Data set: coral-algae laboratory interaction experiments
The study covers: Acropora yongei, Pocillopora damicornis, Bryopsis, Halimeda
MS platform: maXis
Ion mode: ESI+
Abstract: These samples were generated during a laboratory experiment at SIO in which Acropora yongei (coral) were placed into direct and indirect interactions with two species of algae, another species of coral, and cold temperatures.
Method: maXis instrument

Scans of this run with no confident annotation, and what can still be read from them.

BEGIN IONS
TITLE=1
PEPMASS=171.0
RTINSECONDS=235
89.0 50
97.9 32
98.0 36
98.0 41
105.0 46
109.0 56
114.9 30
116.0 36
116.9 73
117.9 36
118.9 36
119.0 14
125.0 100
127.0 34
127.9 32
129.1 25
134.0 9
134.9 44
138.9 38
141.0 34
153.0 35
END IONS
Reads as inorganic or metal-containing ion. Confidence 0.65.

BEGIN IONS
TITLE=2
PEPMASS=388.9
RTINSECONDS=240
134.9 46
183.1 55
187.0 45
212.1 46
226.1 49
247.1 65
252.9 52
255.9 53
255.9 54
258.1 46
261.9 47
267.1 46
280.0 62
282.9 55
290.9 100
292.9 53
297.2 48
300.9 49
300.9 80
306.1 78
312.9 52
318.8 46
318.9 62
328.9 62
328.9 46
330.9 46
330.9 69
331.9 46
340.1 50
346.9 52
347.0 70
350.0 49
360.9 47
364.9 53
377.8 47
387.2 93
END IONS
Reads as inorganic or metal-containing ion. Confidence 0.65.

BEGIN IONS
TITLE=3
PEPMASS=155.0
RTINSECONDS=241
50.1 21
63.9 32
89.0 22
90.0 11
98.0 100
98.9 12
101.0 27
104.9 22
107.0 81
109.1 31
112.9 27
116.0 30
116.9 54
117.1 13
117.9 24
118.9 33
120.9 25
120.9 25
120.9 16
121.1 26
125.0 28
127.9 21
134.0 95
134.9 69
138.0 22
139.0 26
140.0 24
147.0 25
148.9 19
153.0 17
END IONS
Reads as inorganic or metal-containing ion. Confidence 0.65.
